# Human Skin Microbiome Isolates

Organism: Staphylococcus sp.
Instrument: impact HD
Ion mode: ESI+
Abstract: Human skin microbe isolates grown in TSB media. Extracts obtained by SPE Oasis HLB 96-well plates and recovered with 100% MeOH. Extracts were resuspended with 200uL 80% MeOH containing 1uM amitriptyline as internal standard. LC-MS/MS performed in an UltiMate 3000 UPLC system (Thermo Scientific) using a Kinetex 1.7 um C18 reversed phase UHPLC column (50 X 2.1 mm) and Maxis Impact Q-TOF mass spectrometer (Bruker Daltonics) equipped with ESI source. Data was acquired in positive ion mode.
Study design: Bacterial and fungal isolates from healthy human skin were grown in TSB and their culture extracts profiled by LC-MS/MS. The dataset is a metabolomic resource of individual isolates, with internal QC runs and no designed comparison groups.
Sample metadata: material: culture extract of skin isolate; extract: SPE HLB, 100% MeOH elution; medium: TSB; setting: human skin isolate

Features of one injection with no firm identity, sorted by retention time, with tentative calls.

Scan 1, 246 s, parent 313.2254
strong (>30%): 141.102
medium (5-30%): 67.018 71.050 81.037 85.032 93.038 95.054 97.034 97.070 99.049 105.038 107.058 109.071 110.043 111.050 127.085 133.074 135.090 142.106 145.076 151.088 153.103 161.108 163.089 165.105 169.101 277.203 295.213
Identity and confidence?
Mass differences fit 2 H2O to 277.203. By mass alone: 169.101 C13H13+, 141.102 C7H13N2O+, 67.018 C4H3O+.

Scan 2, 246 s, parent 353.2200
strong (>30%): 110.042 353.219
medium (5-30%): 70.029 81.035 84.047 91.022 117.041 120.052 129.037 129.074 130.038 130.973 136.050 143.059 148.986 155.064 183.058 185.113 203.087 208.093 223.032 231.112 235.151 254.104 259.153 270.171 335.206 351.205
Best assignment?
By mass alone: 70.029 C3H4NO+.

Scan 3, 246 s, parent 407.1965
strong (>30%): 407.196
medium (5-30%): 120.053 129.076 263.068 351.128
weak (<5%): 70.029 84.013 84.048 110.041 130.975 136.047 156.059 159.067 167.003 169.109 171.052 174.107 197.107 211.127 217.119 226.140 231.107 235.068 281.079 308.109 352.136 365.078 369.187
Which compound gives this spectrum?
By mass alone: 159.067 C8H7N4+, 70.029 C3H4NO+.

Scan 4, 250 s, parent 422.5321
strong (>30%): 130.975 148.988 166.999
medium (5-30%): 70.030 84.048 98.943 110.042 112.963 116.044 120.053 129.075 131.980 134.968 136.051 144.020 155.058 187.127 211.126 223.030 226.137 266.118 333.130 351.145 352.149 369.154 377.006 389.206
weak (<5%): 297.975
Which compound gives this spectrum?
Reads as inorganic or metal-containing ion.

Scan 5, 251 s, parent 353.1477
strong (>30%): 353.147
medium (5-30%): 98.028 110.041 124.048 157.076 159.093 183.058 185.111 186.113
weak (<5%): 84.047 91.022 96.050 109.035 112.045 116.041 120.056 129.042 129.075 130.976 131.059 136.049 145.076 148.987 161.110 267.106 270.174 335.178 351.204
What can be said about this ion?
Ion formula probably C18H22N2NaO4+. A better scan would help confirm this.

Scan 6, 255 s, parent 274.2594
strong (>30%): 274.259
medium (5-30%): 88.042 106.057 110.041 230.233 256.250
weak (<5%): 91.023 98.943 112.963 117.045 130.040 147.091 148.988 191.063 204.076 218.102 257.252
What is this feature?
Mass differences fit H2O to 256.250.

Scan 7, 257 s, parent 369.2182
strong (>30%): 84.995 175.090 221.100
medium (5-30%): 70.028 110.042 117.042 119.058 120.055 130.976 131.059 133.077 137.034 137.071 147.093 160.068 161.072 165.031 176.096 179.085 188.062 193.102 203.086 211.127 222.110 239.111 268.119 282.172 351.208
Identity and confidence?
Mass differences fit H2O to 351.208. By mass alone: 137.071 C7H9N2O+.

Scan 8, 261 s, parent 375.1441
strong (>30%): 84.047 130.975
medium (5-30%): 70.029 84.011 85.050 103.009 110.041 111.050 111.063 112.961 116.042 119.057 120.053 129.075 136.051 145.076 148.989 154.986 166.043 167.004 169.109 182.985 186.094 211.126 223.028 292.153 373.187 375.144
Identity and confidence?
By mass alone: 145.076 C9H9N2+, 70.029 C3H4NO+.

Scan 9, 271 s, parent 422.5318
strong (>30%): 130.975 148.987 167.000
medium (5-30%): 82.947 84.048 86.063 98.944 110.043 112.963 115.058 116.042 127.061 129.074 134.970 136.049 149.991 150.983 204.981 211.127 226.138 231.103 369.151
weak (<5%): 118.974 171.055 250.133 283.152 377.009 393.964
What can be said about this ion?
Reads as inorganic or metal-containing ion.

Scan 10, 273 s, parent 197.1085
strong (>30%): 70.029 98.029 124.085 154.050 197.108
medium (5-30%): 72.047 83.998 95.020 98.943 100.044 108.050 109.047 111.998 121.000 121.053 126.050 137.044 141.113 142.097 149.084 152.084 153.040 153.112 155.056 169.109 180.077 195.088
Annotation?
Not annotated.

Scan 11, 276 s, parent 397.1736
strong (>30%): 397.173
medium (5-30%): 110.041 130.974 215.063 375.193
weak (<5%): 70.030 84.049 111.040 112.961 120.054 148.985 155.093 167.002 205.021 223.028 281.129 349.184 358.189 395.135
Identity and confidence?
Ion formula probably C20H26N2NaO5+. A better scan would help confirm this.

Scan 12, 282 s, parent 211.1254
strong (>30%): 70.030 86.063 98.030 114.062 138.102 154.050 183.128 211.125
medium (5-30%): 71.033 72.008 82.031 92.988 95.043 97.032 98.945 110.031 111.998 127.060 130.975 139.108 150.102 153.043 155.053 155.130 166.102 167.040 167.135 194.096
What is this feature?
No confident match or formula.

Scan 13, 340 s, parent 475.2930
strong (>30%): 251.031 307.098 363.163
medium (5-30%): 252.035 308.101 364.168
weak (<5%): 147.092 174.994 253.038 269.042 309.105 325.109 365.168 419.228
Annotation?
Ion formula probably C26H35N8O+. Another ion of the same compound would help confirm this. Some main peaks are unassigned, so the spectrum may be mixed.

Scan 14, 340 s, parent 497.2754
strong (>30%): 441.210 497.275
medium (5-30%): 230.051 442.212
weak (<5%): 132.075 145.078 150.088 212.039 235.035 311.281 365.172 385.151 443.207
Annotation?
Ion formula probably C26H34N8NaO+. A better scan would help confirm this.

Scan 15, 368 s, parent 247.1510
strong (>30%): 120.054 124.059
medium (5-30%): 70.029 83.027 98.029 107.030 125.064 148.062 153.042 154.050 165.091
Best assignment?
Unknown.

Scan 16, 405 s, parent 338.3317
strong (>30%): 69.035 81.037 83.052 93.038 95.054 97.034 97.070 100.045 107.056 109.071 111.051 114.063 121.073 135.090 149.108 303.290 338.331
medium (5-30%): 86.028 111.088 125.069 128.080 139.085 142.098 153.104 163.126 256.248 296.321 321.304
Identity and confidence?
Mass differences fit NH3 to 321.304, C2H2O to 296.321.

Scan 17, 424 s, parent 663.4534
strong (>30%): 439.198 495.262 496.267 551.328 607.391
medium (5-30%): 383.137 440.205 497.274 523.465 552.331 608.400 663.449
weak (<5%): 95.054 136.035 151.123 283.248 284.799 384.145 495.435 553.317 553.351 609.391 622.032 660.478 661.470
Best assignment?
The ion is C42H64O4P+. A better scan would help confirm this.

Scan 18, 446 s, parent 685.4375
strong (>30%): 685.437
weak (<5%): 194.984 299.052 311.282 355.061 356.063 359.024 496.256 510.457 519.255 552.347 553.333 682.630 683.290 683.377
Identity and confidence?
The ion is C42H63NaO4P+. Another ion of the same compound would help confirm this.

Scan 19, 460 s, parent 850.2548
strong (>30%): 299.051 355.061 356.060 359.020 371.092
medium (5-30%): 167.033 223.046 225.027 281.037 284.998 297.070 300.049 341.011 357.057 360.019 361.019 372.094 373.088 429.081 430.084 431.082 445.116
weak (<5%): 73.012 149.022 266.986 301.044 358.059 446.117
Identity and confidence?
Ion formula probably C42H44NO18+. Another ion of the same compound would help confirm this.
Peaks: 167.033 C8H7O4+ | 225.027 C9H7NO6+• | 300.049 C15H10NO6+ | 356.060 C14H14NO10+ | 360.019 C12H10NO12+ | 361.019 C16H9O10+ | 371.092 C23H15O5+ | 429.081 C21H17O10+ | 431.082 C17H19O13+
